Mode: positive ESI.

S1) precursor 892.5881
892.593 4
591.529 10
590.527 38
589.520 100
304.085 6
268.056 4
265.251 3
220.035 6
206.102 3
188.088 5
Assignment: Tentative composition C46H87NO13P+. Confidence 0.69. Retention 11.7 min.
Fragment ions: m/z 268.056 C8H15NO7P+; m/z 589.520 C38H69O4+; m/z 590.527 C34H73NO4P+; m/z 892.593 C46H87NO13P+ precursor

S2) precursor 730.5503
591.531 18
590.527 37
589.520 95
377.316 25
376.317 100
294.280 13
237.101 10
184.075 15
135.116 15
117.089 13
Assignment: Tentative formulas, best first: C40H76NO10+ 0.20. Retention 12.5 min.

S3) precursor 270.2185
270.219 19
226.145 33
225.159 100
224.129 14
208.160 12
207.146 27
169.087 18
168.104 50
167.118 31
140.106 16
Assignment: Tentative composition C14H28N3O2+. Confidence 0.86. Retention 13.0 min.
Fragment ions: m/z 140.106 C8H14NO+ loss of C6H14N2O; m/z 167.118 C9H15N2O+ loss of C5H13NO; m/z 168.104 C9H14NO2+ loss of C5H14N2; m/z 225.159 C12H21N2O2+ loss of C2H7N; m/z 270.219 C14H28N3O2+ precursor

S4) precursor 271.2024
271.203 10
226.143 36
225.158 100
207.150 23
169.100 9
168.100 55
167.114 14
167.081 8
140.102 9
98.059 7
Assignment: Tentative formulas, best first: C14H27N2O3+ 0.45. Neutral losses: C2H7N to 226.143. Retention 13.1 min.

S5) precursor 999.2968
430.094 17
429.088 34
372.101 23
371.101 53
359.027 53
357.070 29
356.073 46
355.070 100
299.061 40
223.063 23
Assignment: Reads as siloxane background ion. Confidence 0.95. Retention 13.5 min.

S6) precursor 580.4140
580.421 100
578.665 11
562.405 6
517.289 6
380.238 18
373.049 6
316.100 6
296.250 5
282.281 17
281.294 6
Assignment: Neutral losses: H2O to 562.405. Retention 13.6 min.

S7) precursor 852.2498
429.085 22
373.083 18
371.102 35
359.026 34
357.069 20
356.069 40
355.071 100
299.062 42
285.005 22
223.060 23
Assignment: Reads as siloxane background ion. Confidence 0.95. Retention 14.0 min.

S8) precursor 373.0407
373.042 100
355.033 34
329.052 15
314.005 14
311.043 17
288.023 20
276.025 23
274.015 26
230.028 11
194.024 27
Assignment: Tentative formulas, best first: C11H15N2NaO9P+ 0.20. Neutral losses: H2O to 355.033, CO2 to 329.052. Retention 14.0 min.

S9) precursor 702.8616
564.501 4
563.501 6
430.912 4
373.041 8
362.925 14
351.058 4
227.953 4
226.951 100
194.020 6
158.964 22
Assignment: Probably not a sample metabolite as such: salt cluster ion, C7H14O21P2Na9+. A better scan would help confirm this. Confidence 0.64. Retention 14.3 min.

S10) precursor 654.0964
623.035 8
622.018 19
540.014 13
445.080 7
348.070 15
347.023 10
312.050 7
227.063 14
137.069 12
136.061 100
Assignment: Ion C19H26N7O15P2+, likely [M+H]+ of C19H25N7O15P2; structure open. Confidence 0.75. Retention 16.9 min.
Possible structures for C19H25N7O15P2 [M+H]+ (probability): Nc1ncnc2c1ncn2C1OC(CO)C(OP(=O)(O)OCC2OC(n3ccc(=O)[nH]c3=O)C(O)C2OP(=O)(O)O)C1O (0.23); Nc1ncnc2c1ncn2C1OC(COP(=O)(O)OP(=O)(O)OCC2OC(n3ccc(=O)[nH]c3=O)C(O)C2O)C(O)C1O (0.06); Nc1ncnc2c1ncn2C1OC(COP(=O)(OCC2OC(n3ccc(=O)[nH]c3=O)C(O)C2O)OP(=O)(O)O)C(O)C1O (0.05); Nc1ncnc2c1ncn2C1OC(CO)C(O)C1OP(=O)(OCC1OC(n2ccc(=O)[nH]c2=O)C(O)C1O)OP(=O)(O)O (0.03); something else (0.63)

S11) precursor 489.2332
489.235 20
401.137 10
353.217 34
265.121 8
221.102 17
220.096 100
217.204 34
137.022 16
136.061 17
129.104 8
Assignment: Tentative formulas, best first: C24H33N4O7+ 0.14. Retention 18.4 min.

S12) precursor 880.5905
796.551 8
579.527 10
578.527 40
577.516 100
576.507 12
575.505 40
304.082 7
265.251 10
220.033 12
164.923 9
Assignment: Tentative composition C45H87NO13P+. Class: Glycerophospholipids. Confidence 0.70. Retention 18.9 min.
Fragment ions: m/z 265.251 C18H33O+; m/z 575.505 C37H67O4+; m/z 578.527 C33H73NO4P+

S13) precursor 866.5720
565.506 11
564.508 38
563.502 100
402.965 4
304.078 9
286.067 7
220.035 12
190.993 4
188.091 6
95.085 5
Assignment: Tentative composition C44H85NO13P+. Confidence 0.66. Retention 19.5 min.
Fragment ions: m/z 95.085 C7H11+; m/z 188.091 C8H14NO4+; m/z 563.502 C36H67O4+

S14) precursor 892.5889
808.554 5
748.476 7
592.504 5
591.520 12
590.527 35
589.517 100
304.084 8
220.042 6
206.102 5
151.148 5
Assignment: Tentative composition C46H87NO13P+. Confidence 0.69. Retention 19.7 min.
Fragment ions: m/z 151.148 C11H19+; m/z 206.102 C8H16NO5+; m/z 590.527 C34H73NO4P+; m/z 592.504 C33H71NO5P+

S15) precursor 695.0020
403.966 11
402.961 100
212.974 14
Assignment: Reads as inorganic or metal-containing ion. Confidence 0.80. Retention 20.0 min.

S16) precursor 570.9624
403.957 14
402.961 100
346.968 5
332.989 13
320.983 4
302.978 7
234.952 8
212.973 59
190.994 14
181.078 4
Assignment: Reads as inorganic or metal-containing ion. Confidence 0.80. Retention 20.1 min.

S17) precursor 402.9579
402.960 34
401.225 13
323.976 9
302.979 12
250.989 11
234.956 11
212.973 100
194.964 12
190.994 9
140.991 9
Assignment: Reads as inorganic or metal-containing ion. Confidence 0.80. Retention 20.1 min.

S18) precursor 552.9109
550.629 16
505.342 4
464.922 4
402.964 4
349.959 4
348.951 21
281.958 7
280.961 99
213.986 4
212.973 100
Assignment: Reads as inorganic or metal-containing ion. Confidence 0.80. Retention 20.3 min.

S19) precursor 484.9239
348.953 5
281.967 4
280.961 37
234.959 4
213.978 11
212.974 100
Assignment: Reads as inorganic or metal-containing ion. Confidence 0.80. Retention 20.3 min.

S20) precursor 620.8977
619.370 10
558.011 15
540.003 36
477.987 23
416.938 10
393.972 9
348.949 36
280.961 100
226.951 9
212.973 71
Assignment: Reads as inorganic or metal-containing ion. Confidence 0.80. Retention 20.3 min.

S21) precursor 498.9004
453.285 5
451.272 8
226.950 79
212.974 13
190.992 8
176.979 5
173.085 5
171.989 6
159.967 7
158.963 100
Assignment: Reads as inorganic or metal-containing ion. Confidence 0.80. Retention 20.3 min.

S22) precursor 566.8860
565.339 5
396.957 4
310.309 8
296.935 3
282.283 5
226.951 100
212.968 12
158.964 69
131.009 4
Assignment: Probably not a sample metabolite as such: salt cluster ion, C8O8F12Na5+. Confidence 0.86. Retention 20.3 min.

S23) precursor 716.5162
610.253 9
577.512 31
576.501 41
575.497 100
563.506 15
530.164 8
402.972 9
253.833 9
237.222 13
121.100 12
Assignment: Tentative composition C39H75NO8P+. Confidence 0.58. Retention 20.6 min.
Fragment ions: m/z 121.100 C9H13+; m/z 237.222 C16H29O+; m/z 563.506 C36H67O4+ loss of C3H8NO4P

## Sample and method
Source given for the study: Colostethus panamansis
Acquired on: maXis
Study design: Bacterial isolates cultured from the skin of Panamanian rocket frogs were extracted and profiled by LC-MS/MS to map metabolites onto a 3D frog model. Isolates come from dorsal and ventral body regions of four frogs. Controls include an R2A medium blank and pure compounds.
Medium: R2A broth
Setting: dorsal skin
Extract: ethyl acetate
Title: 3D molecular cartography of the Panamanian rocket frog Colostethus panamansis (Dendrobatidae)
